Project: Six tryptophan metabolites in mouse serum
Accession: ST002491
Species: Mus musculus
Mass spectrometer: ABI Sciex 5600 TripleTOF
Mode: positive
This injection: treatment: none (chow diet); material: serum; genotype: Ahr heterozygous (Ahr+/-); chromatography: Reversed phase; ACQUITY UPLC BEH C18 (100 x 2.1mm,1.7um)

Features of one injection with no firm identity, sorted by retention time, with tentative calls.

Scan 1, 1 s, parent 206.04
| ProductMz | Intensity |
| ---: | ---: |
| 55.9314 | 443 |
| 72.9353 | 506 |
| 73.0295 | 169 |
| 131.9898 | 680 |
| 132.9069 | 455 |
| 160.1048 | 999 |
Likely inorganic or metal-containing ion. A better scan would help confirm this.

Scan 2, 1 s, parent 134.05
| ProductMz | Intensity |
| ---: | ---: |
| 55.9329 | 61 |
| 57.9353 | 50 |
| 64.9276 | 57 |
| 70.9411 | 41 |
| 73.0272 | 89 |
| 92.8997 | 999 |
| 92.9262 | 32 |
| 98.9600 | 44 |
Likely inorganic or metal-containing ion.

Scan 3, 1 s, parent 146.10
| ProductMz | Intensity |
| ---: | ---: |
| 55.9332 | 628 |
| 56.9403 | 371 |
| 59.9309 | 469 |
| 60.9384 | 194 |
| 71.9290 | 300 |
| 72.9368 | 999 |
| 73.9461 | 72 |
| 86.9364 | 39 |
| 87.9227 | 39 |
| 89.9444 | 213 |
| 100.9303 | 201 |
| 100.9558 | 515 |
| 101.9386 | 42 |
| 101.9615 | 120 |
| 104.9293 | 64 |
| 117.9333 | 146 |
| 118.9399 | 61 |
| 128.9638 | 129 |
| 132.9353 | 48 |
Likely inorganic or metal-containing ion.

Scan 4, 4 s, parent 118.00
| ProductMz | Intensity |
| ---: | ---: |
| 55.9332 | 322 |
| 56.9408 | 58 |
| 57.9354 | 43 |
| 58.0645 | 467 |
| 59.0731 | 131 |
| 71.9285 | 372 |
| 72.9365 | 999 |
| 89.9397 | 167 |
Likely inorganic or metal-containing ion.

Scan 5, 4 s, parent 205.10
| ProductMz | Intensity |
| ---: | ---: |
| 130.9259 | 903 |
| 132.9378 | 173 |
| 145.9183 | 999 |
Likely inorganic or metal-containing ion. A better scan would help confirm this.

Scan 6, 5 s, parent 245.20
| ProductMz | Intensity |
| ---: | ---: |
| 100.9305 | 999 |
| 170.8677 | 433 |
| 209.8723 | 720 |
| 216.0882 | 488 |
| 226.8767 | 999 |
Likely inorganic or metal-containing ion. A better scan would help confirm this.

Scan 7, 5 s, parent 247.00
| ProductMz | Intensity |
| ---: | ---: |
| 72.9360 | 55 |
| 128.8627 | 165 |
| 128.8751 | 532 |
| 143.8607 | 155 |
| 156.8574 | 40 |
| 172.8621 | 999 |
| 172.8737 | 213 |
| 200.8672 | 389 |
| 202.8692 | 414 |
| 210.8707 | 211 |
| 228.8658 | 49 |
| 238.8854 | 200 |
Likely inorganic or metal-containing ion.

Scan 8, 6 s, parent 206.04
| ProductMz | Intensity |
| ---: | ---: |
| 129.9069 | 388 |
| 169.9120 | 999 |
Likely inorganic or metal-containing ion. A better scan would help confirm this.

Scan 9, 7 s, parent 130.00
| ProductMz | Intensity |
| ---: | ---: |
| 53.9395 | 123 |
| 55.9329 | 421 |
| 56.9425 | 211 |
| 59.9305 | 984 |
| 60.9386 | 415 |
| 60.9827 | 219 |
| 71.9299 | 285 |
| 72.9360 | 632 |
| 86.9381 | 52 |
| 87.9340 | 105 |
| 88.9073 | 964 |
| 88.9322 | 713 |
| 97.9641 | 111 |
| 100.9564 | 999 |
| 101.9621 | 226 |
Likely inorganic or metal-containing ion.

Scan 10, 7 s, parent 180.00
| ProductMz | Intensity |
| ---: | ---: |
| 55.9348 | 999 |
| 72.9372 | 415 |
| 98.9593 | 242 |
Likely inorganic or metal-containing ion. A better scan would help confirm this.

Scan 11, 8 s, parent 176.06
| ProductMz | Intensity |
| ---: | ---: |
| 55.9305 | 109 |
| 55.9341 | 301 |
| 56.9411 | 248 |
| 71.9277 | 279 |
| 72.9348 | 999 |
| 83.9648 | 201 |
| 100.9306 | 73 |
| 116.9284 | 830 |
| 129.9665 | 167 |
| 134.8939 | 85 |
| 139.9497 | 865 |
Likely inorganic or metal-containing ion. A better scan would help confirm this.

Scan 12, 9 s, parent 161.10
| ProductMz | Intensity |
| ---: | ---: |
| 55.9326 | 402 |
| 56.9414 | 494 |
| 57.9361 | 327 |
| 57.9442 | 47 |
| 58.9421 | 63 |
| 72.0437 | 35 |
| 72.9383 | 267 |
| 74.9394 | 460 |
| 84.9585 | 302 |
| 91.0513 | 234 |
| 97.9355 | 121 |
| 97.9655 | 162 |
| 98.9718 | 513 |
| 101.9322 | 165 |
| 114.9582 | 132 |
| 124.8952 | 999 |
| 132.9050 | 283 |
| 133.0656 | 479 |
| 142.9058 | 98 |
Likely inorganic or metal-containing ion.

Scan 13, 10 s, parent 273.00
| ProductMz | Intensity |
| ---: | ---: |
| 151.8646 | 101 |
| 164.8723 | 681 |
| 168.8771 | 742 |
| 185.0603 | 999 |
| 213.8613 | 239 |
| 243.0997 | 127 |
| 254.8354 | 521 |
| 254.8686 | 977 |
Likely inorganic or metal-containing ion. A better scan would help confirm this.

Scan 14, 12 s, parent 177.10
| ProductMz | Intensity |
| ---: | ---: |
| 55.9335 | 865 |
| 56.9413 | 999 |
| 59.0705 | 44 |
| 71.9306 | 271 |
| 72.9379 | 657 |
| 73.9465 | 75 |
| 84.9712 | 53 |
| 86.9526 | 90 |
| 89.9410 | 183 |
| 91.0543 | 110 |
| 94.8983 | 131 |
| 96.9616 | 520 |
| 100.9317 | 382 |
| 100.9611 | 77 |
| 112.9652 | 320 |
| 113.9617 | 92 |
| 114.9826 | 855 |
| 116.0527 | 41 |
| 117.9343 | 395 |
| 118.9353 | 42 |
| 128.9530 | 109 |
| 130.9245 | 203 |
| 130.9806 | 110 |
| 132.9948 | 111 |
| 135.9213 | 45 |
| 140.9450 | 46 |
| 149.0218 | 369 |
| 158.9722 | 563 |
Likely inorganic or metal-containing ion.

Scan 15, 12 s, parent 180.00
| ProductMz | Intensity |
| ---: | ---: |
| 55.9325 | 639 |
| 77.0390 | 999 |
Likely inorganic or metal-containing ion. A better scan would help confirm this.

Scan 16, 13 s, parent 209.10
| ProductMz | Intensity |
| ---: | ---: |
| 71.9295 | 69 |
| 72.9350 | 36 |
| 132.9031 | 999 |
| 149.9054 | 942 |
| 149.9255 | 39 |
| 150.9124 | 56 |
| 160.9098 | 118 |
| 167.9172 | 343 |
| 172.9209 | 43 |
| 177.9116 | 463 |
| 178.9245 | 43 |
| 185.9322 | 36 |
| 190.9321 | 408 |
Likely inorganic or metal-containing ion.

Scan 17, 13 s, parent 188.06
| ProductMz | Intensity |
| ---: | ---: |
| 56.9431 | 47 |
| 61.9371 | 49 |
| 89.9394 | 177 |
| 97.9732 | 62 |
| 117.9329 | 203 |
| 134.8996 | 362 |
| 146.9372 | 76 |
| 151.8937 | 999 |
Likely inorganic or metal-containing ion. A better scan would help confirm this.

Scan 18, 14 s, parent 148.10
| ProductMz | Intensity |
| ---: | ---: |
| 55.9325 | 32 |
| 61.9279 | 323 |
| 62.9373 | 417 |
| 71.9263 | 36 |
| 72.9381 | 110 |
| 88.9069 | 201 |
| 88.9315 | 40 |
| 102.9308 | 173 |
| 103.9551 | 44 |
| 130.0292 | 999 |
Likely inorganic or metal-containing ion. A better scan would help confirm this.

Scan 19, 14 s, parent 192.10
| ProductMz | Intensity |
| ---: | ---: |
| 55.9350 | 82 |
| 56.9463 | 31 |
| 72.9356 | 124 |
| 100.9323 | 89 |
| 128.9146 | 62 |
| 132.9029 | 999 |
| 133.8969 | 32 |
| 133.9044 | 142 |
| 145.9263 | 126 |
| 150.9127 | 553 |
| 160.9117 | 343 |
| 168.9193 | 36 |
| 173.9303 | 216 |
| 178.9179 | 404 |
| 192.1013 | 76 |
Likely inorganic or metal-containing ion.
